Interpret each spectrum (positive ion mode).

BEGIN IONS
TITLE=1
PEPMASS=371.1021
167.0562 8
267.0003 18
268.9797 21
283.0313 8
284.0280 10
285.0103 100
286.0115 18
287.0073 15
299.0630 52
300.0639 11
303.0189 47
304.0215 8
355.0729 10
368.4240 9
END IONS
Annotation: Reads as siloxane background ion. (p = 0.95). Observed at 544 s.

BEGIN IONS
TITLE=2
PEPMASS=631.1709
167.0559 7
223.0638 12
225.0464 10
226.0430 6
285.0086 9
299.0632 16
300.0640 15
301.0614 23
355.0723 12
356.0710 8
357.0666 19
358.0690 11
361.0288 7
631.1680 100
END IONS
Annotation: Reads as siloxane background ion. (p = 0.95). Observed at 545 s.

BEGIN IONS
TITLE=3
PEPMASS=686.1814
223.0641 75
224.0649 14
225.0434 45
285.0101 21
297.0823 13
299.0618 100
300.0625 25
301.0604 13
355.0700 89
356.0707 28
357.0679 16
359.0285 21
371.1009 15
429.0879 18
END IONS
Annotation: Reads as siloxane background ion. (p = 0.95). Observed at 546 s.

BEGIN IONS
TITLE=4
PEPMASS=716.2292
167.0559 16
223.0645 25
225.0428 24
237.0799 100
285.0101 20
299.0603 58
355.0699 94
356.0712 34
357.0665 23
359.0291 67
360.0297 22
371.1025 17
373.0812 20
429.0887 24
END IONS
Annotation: Reads as siloxane background ion. (p = 0.95). Observed at 548 s.

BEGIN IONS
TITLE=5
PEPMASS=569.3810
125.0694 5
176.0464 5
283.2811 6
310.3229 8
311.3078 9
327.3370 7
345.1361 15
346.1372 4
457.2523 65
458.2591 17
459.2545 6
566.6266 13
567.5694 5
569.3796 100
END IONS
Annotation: Ion formula C33H54NaO6+; adduct and structure open. Another ion of the same compound would help confirm this. Observed at 564 s.

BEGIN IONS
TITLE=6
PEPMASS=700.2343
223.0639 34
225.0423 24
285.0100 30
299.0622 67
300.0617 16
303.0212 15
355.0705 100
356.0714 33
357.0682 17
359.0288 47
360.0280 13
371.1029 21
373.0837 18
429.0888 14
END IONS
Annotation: Reads as siloxane background ion. (p = 0.95). Observed at 569 s.

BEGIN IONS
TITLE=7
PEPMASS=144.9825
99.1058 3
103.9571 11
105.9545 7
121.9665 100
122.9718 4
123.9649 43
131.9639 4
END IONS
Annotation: Reads as inorganic or metal-containing ion. (p = 0.80). Observed at 570 s.

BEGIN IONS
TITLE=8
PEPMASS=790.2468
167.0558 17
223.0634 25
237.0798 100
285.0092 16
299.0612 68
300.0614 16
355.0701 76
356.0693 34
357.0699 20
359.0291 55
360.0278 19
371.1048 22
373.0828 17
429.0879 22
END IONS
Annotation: Reads as siloxane background ion. (p = 0.95). Observed at 572 s.

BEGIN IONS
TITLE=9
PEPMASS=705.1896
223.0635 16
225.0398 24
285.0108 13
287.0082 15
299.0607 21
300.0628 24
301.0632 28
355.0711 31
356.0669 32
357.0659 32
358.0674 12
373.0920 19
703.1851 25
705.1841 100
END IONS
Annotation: Reads as siloxane background ion. (p = 0.95). Observed at 574 s.

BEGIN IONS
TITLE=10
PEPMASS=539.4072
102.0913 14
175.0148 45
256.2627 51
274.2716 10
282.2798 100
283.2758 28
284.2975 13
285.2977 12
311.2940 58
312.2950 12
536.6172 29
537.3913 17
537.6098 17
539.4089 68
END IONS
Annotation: Low-mass fragments fit 102.0913 C5H12NO+. Observed at 577 s.

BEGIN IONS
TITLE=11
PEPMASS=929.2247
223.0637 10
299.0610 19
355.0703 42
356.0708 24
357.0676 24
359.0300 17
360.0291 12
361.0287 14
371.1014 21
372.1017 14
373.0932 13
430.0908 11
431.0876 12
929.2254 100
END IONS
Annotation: Reads as siloxane background ion. (p = 0.95). Observed at 579 s.

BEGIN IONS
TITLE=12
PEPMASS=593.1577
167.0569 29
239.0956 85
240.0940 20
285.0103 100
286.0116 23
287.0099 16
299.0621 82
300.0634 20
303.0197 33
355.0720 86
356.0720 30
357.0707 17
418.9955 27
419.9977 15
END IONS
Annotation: Reads as siloxane background ion. (p = 0.95). Observed at 584 s.

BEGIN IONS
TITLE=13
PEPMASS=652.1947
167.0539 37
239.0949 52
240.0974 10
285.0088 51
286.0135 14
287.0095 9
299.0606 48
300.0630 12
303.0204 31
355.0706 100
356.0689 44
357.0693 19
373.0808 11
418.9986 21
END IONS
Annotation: Reads as siloxane background ion. (p = 0.95). Observed at 585 s.

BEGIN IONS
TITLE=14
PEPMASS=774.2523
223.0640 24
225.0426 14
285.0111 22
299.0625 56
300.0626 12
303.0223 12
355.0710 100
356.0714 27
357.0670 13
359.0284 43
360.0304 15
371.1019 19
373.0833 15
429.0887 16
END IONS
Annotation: Reads as siloxane background ion. (p = 0.95). Observed at 596 s.

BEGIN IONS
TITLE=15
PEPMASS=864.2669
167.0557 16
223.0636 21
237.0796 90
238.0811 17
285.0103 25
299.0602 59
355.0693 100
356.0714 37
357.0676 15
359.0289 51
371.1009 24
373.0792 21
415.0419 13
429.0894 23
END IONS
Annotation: Reads as siloxane background ion. (p = 0.95). Observed at 599 s.

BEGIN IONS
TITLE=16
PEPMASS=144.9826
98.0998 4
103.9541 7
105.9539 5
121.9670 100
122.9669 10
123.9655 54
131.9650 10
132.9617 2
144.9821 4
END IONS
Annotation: Reads as inorganic or metal-containing ion. (p = 0.80). Observed at 600 s.

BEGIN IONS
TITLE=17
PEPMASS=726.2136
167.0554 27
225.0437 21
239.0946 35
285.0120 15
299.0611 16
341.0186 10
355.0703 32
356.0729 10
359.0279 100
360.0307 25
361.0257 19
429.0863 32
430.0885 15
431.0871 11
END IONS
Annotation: Reads as siloxane background ion. (p = 0.95). Observed at 615 s.

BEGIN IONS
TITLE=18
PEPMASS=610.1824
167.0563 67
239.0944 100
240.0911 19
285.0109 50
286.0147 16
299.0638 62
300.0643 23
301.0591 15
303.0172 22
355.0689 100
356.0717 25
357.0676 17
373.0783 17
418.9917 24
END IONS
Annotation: Reads as siloxane background ion. (p = 0.95). Observed at 616 s.

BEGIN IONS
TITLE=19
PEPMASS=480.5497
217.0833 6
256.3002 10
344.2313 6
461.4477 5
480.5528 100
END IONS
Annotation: C33H70N+; most likely C33H69N as [M+H]+. No structure assigned. Observed at 622 s.

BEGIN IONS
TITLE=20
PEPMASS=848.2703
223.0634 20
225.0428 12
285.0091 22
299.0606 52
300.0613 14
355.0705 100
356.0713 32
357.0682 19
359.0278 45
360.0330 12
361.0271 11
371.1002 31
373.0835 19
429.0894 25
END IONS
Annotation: Reads as siloxane background ion. (p = 0.95). Observed at 629 s.

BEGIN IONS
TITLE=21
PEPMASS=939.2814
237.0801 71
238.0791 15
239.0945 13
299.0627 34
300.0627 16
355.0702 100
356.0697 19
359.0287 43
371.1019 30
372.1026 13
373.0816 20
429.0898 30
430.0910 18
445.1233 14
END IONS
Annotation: Reads as siloxane background ion. (p = 0.95). Observed at 632 s.

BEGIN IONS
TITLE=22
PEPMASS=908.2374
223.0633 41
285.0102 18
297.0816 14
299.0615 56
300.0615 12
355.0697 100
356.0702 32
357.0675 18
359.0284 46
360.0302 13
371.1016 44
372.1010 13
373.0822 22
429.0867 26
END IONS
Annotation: Reads as siloxane background ion. (p = 0.95). Observed at 636 s.

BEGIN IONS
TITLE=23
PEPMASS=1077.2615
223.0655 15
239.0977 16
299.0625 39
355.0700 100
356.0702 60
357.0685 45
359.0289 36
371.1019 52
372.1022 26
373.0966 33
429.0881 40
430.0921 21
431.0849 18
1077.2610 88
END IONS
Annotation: Reads as siloxane background ion. (p = 0.95). Observed at 641 s.

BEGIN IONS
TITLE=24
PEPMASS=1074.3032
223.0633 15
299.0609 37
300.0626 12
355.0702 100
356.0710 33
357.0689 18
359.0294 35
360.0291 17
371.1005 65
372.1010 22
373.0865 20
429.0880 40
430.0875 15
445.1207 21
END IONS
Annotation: Reads as siloxane background ion. (p = 0.95). Observed at 641 s.

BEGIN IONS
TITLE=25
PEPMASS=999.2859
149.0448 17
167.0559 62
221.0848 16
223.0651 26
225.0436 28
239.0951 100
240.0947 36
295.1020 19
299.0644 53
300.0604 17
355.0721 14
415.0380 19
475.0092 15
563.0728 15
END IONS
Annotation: Reads as siloxane background ion. (p = 0.95). Observed at 649 s.

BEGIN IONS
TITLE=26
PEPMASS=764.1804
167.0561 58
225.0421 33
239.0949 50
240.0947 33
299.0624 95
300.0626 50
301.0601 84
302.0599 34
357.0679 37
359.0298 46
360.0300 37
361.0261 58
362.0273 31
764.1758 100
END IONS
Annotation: Low-mass fragments fit 167.0561 C6H7N4O2+. Observed at 658 s.

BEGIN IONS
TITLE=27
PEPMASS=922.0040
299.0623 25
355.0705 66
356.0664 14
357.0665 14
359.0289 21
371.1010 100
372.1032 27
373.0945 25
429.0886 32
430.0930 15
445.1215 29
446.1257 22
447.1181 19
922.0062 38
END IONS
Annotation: Reads as siloxane background ion. (p = 0.95). Observed at 669 s.

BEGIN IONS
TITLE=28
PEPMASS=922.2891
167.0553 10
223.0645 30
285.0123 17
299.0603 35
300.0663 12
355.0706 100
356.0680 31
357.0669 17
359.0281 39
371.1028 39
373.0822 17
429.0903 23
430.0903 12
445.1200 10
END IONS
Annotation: Reads as siloxane background ion. (p = 0.95). Observed at 669 s.

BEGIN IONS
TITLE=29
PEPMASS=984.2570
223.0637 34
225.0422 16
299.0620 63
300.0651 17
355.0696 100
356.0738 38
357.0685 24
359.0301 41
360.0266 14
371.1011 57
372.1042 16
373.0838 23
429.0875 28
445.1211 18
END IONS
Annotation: Reads as siloxane background ion. (p = 0.95). Observed at 679 s.

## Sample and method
Mass spectrometer: maXis
Sample metadata: run type: blank; method: positive ESI, C18, maXis qTOF
Project: BileAcid - AnimalExtracts 88 positive
MassIVE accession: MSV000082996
